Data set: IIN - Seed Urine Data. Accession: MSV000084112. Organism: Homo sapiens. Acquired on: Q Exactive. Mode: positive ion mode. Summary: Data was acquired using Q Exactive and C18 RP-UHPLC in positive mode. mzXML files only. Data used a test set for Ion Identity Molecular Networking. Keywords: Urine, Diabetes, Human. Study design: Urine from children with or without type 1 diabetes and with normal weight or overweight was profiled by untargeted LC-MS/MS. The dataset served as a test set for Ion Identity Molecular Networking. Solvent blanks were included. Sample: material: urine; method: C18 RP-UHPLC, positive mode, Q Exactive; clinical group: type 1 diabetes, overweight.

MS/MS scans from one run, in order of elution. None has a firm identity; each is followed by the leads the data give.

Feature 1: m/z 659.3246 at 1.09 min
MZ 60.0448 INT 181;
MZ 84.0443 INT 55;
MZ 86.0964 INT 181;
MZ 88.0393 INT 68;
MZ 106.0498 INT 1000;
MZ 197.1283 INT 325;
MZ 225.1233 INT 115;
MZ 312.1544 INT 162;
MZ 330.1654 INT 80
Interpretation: Best ion formula, uncertain: C28H47N6O12+.
Peaks: 330.1654: C14H24N3O6+; 312.1544: C14H22N3O5+; 225.1233: C11H17N2O3+; 197.1283: C10H17N2O2+; 106.0498: C3H8NO3+; 88.0393: C3H6NO2+; 86.0964: C5H12N+; 84.0443: C4H6NO+; 60.0448: C2H6NO+
Ranked candidates for C14H23N3O6 [2M+H]+: CC(C)CC(NC(=O)C1CCC(=O)N1)C(=O)NC(CO)C(=O)O (in silico) (0.20); something else (0.80)

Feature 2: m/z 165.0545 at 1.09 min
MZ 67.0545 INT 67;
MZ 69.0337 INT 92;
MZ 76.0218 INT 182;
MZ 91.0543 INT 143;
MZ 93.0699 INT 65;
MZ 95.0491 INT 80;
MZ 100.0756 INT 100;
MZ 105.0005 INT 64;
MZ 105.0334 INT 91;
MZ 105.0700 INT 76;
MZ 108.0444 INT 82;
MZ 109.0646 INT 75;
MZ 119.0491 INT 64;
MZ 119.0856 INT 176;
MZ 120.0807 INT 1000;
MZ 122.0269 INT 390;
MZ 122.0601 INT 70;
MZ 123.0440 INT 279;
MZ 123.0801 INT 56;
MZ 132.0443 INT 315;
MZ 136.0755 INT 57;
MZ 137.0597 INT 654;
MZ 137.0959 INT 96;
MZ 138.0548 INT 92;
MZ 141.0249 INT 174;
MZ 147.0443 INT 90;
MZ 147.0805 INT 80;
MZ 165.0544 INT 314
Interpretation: Losses from the precursor: CO to 137.0597, C2H2O to 123.0440, C2H2O3 to 91.0543. Small ions: 123.0440 C7H7O2+, 109.0646 C7H9O+, 108.0444 C6H6NO+, 105.0700 C8H9+, 100.0756 C5H10NO+, 95.0491 C6H7O+, 93.0699 C7H9+, 91.0543 C7H7+, 69.0337 C4H5O+, 67.0545 C5H7+.

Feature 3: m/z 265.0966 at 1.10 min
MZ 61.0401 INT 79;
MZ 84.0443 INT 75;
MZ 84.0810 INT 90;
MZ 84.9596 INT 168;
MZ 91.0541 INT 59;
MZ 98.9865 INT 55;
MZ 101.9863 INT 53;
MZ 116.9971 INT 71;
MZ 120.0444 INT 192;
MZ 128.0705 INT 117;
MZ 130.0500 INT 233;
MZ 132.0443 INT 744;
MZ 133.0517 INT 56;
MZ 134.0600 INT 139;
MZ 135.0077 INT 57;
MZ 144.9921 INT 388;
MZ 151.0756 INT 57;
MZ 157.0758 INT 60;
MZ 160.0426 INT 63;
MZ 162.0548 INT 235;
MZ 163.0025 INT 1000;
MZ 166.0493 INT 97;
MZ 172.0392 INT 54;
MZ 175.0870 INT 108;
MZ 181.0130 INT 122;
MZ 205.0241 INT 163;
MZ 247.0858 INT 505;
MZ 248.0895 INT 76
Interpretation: Ion C16H13N2O2+, likely [M+H]+ of C16H12N2O2; structure open.

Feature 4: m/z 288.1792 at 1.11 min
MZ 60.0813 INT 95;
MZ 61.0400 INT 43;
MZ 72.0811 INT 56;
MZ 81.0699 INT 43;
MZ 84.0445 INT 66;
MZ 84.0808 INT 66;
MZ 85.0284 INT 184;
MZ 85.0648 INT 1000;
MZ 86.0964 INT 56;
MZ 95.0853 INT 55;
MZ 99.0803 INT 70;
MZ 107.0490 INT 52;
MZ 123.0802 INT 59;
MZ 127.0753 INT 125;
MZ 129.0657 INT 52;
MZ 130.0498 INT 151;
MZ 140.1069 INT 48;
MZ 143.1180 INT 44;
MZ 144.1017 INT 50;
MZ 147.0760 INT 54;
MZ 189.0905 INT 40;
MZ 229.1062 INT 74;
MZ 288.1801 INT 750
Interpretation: Ion C14H26NO5+, likely [M+H]+ of C14H25NO5; structure open.
Peaks: 288.1801: C14H26NO5+ (precursor); 229.1062: C11H17O5+ (C3H9N lost); 189.0905: C12H13O2+ (C2H13NO3 lost); 144.1017: C7H14NO2+; 140.1069: C8H14NO+; 130.0498: C5H8NO3+; 127.0753: C7H11O2+; 123.0802: C8H11O+; 107.0490: C7H7O+; 99.0803: C6H11O+; 95.0853: C7H11+; 86.0964: C5H12N+; 85.0648: C5H9O+; 85.0284: C4H5O2+; 84.0808: C5H10N+; 84.0445: C4H6NO+; 81.0699: C6H9+; 72.0811: C4H10N+; 60.0813: C3H10N+
Ranked candidates for C14H25NO5 [M+H]+: C[N+](C)(C)CC(CC(=O)[O-])OC(=O)CC1CCCCO1 (in silico) (0.09); something else (0.91)

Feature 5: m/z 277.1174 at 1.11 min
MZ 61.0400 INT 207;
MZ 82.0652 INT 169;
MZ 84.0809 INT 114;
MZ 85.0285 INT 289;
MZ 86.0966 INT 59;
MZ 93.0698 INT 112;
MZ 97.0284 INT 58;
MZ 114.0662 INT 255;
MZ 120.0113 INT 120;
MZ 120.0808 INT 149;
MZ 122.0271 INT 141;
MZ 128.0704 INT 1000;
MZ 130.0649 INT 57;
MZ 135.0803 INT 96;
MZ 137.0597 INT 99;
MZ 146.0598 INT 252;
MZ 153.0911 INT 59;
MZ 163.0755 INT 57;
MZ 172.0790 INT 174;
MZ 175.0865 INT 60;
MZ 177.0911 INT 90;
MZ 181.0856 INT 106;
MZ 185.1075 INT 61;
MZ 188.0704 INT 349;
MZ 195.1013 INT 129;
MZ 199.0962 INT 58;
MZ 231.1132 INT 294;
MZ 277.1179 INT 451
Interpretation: Best ion formula, uncertain: C14H17N2O4+.
Peaks: 277.1179: C14H17N2O4+ (precursor); 231.1132: C13H15N2O2+ (CH2O2 lost); 199.0962: C10H15O4+ (C4H2N2 lost); 195.1013: C11H15O3+ (C3H2N2O lost); 188.0704: C11H10NO2+ (C3H7NO2 lost); 185.1075: C12H13N2+ (C2H4O4 lost); 181.0856: C10H13O3+ (C4H4N2O lost); 177.0911: C11H13O2+; 175.0865: C10H11N2O+; 163.0755: C10H11O2+; 153.0911: C9H13O2+; 146.0598: C9H8NO+; 137.0597: C8H9O2+; 135.0803: C9H11O+; 130.0649: C9H8N+; 128.0704: C6H10NO2+; 120.0808: C8H10N+; 97.0284: C5H5O2+; 93.0698: C7H9+; 86.0966: C5H12N+; 85.0285: C4H5O2+; 84.0809: C5H10N+; 82.0652: C5H8N+

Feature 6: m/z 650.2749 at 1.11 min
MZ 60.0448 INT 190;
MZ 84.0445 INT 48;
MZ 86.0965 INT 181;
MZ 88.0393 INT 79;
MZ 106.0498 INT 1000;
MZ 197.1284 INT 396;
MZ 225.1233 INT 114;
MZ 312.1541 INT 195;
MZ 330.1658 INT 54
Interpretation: Small ions: 106.0498 C3H8NO3+, 88.0393 C3H6NO2+, 86.0965 C5H12N+, 60.0448 C2H6NO+.

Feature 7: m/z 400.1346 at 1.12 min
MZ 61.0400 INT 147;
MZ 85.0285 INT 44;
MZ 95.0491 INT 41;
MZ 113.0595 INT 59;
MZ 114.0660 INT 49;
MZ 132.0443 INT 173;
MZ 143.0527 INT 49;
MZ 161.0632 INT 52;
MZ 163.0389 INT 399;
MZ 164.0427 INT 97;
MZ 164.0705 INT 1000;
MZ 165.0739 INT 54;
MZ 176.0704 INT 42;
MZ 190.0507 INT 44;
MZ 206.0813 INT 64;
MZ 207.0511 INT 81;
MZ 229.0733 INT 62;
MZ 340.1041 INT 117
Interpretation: Ranked ion formulas (unconfirmed): C16H22N3O9+ (score 0.69, explains 85%). Under C16H22N3O9+: assigned ions: 340.1041 C15H18NO8+, 206.0813 C11H12NO3+, 190.0507 C10H8NO3+, 176.0704 C10H10NO2+, 164.0705 C9H10NO2+, 163.0389 C9H7O3+, 132.0443 C8H6NO+, 114.0660 C4H8N3O+, 113.0595 C6H9O2+, 95.0491 C6H7O+, 85.0285 C4H5O2+.

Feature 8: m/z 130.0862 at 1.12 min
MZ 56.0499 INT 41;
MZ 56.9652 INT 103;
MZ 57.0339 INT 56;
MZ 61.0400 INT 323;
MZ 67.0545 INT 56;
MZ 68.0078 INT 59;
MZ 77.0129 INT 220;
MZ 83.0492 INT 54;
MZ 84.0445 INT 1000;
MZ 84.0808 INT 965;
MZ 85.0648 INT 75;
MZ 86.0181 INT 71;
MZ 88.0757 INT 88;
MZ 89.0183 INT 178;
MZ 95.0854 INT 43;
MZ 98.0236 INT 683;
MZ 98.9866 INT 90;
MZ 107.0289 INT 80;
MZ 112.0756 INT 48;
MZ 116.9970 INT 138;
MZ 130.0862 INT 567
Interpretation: Ion C6H12NO2+, likely [M+H]+ of C6H11NO2; structure open.
Peaks: 130.0862: C6H12NO2+ (precursor); 112.0756: C6H10NO+ (H2O lost); 88.0757: C4H10NO+ (C2H2O lost); 85.0648: C5H9O+ (CH3NO lost); 84.0808: C5H10N+ (CH2O2 lost); 84.0445: C4H6NO+ (C2H6O lost); 83.0492: C5H7O+ (CH5NO lost); 67.0545: C5H7+ (CH5NO2 lost); 57.0339: C3H5O+ (C3H7NO lost); 56.0499: C3H6N+ (C3H6O2 lost)

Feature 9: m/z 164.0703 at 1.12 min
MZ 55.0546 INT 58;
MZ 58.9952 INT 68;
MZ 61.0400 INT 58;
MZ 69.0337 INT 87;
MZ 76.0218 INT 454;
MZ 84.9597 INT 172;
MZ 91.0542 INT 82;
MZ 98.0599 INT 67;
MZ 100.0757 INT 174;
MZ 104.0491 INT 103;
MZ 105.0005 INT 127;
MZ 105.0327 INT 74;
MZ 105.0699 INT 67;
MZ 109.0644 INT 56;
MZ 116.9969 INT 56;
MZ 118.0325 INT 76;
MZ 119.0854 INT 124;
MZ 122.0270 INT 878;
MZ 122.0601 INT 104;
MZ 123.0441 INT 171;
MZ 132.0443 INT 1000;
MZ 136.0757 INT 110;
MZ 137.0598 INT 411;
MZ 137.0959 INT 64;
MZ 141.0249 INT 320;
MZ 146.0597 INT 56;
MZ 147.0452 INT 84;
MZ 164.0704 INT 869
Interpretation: Ion C9H10NO2+, likely [M+H]+ of C9H9NO2; structure open.

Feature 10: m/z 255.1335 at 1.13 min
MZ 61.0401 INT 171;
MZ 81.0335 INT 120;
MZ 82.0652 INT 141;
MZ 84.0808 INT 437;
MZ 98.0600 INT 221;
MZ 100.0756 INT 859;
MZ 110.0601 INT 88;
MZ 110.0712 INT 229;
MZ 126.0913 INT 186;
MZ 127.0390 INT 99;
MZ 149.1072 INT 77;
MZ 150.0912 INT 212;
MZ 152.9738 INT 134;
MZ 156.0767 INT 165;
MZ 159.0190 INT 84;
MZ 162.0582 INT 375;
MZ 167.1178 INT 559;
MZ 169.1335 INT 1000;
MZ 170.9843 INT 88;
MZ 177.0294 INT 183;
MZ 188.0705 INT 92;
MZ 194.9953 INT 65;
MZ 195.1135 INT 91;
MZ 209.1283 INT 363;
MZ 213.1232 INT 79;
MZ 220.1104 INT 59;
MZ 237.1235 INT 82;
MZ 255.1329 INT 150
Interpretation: Ion C12H19N2O4+, likely [M+H]+ of C12H18N2O4; structure open. Likely class: Carboxylic acids and derivatives.
Peaks: 255.1329: C12H19N2O4+ (precursor); 237.1235: C12H17N2O3+ (H2O lost); 213.1232: C10H17N2O3+ (C2H2O lost); 209.1283: C11H17N2O2+ (CH2O2 lost); 195.1135: C10H15N2O2+ (C2H4O2 lost); 188.0705: C11H10NO2+ (CH9NO2 lost); 169.1335: C9H17N2O+ (C3H2O3 lost); 167.1178: C9H15N2O+ (C3H4O3 lost); 150.0912: C9H12NO+; 149.1072: C9H13N2+; 127.0390: C6H7O3+; 126.0913: C7H12NO+; 110.0601: C6H8NO+; 100.0756: C5H10NO+; 98.0600: C5H8NO+; 84.0808: C5H10N+; 82.0652: C5H8N+; 81.0335: C5H5O+
Ranked candidates for C12H18N2O4 [M+H]+: CC#CC(=O)NCCCCC(NC(C)=O)C(=O)O (in silico) (0.10); 2-acetamido-6-(5-oxo-2H-pyrrol-1-yl)hexanoic acid, CC(=O)NC(CCCCN1CC=CC1=O)C(=O)O (0.07); something else (0.83)

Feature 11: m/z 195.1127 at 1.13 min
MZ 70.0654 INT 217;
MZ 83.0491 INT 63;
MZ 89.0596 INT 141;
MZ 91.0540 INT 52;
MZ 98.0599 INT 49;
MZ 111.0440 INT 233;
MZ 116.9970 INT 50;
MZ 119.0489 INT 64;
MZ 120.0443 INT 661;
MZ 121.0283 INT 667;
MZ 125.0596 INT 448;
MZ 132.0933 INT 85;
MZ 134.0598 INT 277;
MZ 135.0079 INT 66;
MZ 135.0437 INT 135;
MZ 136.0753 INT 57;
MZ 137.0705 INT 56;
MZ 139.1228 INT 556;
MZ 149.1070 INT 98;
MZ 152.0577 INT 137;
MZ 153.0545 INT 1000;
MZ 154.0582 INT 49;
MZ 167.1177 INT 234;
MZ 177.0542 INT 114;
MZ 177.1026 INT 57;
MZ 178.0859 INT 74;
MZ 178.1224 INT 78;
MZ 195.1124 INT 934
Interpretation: Ion C10H15N2O2+, likely [M+H]+ of C10H14N2O2; structure open.
Peaks: 195.1124: C10H15N2O2+ (precursor); 178.0859: C10H12NO2+ (NH3 lost); 177.1026: C10H13N2O+ (H2O lost); 167.1177: C9H15N2O+ (CO lost); 152.0577: C7H8N2O2+•; 149.1070: C9H13N2+ (CH2O2 lost); 139.1228: C8H15N2+ (C2O2 lost); 137.0705: C7H9N2O+ (C3H6O lost); 136.0753: C8H10NO+ (C2H5NO lost); 135.0437: C8H7O2+ (C2H8N2 lost); 134.0598: C8H8NO+ (C2H7NO lost); 125.0596: C7H9O2+ (C3H6N2 lost); 121.0283: C7H5O2+ (C3H10N2 lost); 120.0443: C7H6NO+ (C3H9NO lost); 119.0489: C8H7O+ (C2H8N2O lost); 111.0440: C6H7O2+ (C4H8N2 lost); 98.0599: C5H8NO+ (C5H7NO lost); 91.0540: C7H7+; 83.0491: C5H7O+; 70.0654: C4H8N+
Ranked candidates for C10H14N2O2 [M+H]+: O=C1C2CCCN2C(=O)C2CCCN12 (0.11); something else (0.89)

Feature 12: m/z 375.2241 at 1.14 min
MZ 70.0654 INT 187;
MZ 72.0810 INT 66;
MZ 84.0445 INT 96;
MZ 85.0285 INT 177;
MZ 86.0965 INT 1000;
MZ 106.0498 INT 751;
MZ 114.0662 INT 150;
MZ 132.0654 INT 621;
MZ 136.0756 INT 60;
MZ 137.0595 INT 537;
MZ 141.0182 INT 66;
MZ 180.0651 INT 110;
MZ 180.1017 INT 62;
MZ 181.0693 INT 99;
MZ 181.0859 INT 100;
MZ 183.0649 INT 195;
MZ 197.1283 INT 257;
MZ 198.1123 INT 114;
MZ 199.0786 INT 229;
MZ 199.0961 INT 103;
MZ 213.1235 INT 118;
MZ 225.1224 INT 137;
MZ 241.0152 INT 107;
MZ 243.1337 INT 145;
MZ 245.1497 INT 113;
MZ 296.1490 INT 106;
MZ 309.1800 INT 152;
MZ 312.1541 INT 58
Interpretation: Best ion formula, uncertain: C16H31N4O6+. This spectrum alone may not be enough to confirm it.
Peaks: 312.1541: C14H22N3O5+ (C2H9NO lost); 296.1490: C15H22NO5+ (CH9N3O lost); 245.1497: C11H21N2O4+; 243.1337: C11H19N2O4+; 225.1224: C11H17N2O3+; 213.1235: C10H17N2O3+; 199.0961: C10H15O4+; 198.1123: C10H16NO3+; 197.1283: C10H17N2O2+; 183.0649: C9H11O4+; 181.0859: C10H13O3+; 180.1017: C10H14NO2+; 180.0651: C9H10NO3+; 141.0182: C6H5O4+; 137.0595: C8H9O2+; 136.0756: C8H10NO+; 132.0654: C5H10NO3+; 114.0662: C4H8N3O+; 106.0498: C3H8NO3+; 86.0965: C5H12N+; 85.0285: C4H5O2+; 84.0445: C4H6NO+; 72.0810: C4H10N+; 70.0654: C4H8N+

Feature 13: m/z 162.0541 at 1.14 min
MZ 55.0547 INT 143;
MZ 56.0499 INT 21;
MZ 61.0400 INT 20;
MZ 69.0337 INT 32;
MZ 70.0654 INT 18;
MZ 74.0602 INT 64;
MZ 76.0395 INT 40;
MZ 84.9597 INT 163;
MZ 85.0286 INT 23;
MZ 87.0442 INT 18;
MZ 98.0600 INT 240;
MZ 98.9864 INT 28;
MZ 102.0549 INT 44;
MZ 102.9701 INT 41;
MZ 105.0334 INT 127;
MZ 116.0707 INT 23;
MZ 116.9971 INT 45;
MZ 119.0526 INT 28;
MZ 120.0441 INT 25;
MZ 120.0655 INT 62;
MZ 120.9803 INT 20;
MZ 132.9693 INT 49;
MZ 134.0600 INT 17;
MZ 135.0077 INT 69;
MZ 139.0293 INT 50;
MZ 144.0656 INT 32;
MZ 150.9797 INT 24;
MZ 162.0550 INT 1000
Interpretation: Best ion formula, uncertain: C9H8NO2+. A better scan would help confirm this.

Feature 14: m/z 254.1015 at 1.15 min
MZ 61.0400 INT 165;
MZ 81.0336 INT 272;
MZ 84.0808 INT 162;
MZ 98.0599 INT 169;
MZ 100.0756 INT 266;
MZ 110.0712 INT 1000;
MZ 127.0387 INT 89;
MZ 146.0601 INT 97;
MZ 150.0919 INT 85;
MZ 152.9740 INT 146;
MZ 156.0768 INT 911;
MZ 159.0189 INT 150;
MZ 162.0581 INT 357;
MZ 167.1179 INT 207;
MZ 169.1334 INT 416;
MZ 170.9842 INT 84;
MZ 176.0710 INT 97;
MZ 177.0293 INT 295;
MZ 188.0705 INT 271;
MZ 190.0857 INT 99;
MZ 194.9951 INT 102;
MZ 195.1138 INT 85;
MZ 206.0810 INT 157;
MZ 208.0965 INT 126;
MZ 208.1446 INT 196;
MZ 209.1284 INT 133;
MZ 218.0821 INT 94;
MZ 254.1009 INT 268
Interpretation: Best ion formula, uncertain: C12H16NO5+. A better scan would help confirm this.

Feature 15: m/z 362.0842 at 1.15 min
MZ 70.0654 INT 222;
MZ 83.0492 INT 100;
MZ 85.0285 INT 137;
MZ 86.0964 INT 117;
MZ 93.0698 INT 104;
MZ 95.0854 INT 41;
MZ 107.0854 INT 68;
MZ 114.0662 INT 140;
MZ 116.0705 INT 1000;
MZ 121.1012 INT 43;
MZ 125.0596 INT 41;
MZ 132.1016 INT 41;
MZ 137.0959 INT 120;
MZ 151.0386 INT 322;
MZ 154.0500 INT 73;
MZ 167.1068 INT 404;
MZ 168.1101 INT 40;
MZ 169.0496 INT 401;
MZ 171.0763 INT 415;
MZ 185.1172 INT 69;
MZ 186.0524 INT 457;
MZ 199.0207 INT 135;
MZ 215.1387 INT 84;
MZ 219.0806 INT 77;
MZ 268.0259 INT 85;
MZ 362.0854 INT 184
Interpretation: Best ion formula, uncertain: C15H17NNaO8+. A better scan would help confirm this.
Peaks: 362.0854: C15H17NNaO8+ (precursor); 199.0207: C6H8NaO6+; 186.0524: C9H9NNaO2+; 169.0496: C8H9O4+; 167.1068: C10H15O2+; 154.0500: C7H8NO3+; 151.0386: C8H7O3+; 137.0959: C9H13O+; 125.0596: C7H9O2+; 121.1012: C9H13+; 116.0705: C5H10NO2+; 107.0854: C8H11+; 95.0854: C7H11+; 93.0698: C7H9+; 86.0964: C5H12N+; 85.0285: C4H5O2+; 83.0492: C5H7O+; 70.0654: C4H8N+

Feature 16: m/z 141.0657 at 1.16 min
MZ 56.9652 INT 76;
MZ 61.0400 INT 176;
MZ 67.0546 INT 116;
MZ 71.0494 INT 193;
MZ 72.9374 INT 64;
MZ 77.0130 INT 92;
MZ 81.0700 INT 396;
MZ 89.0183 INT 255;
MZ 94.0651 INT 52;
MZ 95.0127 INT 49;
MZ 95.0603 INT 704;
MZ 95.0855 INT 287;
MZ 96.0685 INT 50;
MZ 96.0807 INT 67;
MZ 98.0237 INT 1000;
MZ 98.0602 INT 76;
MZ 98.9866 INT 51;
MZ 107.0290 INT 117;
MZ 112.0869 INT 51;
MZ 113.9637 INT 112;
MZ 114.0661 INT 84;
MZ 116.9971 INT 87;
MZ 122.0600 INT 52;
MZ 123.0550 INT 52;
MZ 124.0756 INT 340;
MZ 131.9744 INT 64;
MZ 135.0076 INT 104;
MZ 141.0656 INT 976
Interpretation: Ion C6H9N2O2+, likely [M+H]+ of C6H8N2O2; structure open.
Peaks: 141.0656: C6H9N2O2+ (precursor); 123.0550: C6H7N2O+ (H2O lost); 98.0602: C5H8NO+ (HNCO lost); 98.0237: C4H4NO2+ (C2H5N lost); 95.0603: C5H7N2+ (CH2O2 lost); 95.0127: C5H3O2+ (CH6N2 lost); 77.0130: C4HN2+ (C2H8O2 lost); 71.0494: C4H7O+ (C2H2N2O lost); 67.0546: C5H7+ (CH2N2O2 lost)

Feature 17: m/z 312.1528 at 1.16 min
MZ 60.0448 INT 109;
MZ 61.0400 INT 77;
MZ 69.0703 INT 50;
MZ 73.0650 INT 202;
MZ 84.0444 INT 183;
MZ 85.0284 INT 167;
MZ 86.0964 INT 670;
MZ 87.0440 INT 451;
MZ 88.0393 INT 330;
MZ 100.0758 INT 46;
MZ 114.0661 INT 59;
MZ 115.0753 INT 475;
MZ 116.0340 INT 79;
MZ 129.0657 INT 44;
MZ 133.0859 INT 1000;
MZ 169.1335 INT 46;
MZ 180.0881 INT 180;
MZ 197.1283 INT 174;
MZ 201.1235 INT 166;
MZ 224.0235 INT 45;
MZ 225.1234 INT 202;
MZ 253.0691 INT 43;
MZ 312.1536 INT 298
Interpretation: Small ions: 133.0859 C6H13O3+, 116.0340 C4H6NO3+, 115.0753 C6H11O2+, 114.0661 C4H8N3O+, 88.0393 C3H6NO2+, 87.0440 C4H7O2+, 86.0964 C5H12N+, 85.0284 C4H5O2+, 84.0444 C4H6NO+, 73.0650 C4H9O+, 60.0448 C2H6NO+. Ranked ion formulas (unconfirmed): C12H23N3NaO5+ (score 0.11, explains 93%).

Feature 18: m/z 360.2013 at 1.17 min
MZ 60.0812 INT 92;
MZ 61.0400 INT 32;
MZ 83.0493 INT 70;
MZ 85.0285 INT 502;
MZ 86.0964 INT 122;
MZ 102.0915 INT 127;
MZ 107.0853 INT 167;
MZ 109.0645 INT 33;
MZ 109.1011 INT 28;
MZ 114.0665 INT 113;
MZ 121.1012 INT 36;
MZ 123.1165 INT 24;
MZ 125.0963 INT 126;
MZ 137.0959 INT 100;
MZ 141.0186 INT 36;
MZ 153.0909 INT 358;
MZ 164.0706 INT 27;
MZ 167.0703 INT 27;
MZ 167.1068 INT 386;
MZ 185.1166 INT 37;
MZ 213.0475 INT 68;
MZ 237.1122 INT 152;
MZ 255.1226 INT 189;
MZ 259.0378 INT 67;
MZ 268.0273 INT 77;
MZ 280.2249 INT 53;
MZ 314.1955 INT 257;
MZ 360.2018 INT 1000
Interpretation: A weak lead: CAR 10:2;O3, C17H29NO7, [M+H]+.
Peaks: 360.2018: C17H30NO7+ (precursor); 314.1955: C16H28NO5+ (CH2O2 lost); 255.1226: C13H19O5+; 185.1166: C10H17O3+; 167.1068: C10H15O2+; 167.0703: C9H11O3+; 164.0706: C9H10NO2+; 153.0909: C9H13O2+; 141.0186: C6H5O4+; 137.0959: C9H13O+; 125.0963: C8H13O+; 123.1165: C9H15+; 121.1012: C9H13+; 109.1011: C8H13+; 109.0645: C7H9O+; 107.0853: C8H11+; 102.0915: C5H12NO+; 86.0964: C5H12N+; 85.0285: C4H5O2+; 83.0493: C5H7O+; 60.0812: C3H10N+

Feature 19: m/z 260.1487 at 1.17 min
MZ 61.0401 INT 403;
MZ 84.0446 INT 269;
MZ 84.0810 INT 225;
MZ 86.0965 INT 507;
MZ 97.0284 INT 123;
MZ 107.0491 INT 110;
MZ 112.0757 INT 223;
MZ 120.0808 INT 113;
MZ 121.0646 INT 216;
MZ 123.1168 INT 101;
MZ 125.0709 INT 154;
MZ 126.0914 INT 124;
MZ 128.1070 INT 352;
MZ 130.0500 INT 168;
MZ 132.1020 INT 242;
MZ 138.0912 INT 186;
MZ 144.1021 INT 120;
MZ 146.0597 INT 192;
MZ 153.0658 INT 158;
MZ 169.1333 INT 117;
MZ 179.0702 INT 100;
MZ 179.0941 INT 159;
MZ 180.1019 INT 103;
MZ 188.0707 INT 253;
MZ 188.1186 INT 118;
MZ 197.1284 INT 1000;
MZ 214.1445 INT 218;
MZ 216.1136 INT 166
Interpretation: Ion C12H22NO5+, likely [M+H]+ of C12H21NO5; structure open. A better scan would help confirm this.
Peaks: 214.1445: C11H20NO3+ (CH2O2 lost); 180.1019: C10H14NO2+ (C2H8O3 lost); 179.0941: C10H13NO2+•; 179.0702: C10H11O3+ (C2H11NO2 lost); 146.0597: C9H8NO+; 144.1021: C7H14NO2+; 138.0912: C8H12NO+; 132.1020: C6H14NO2+; 130.0500: C5H8NO3+; 128.1070: C7H14NO+; 126.0914: C7H12NO+; 123.1168: C9H15+; 121.0646: C8H9O+; 120.0808: C8H10N+; 112.0757: C6H10NO+; 107.0491: C7H7O+; 97.0284: C5H5O2+; 86.0965: C5H12N+; 84.0810: C5H10N+; 84.0446: C4H6NO+
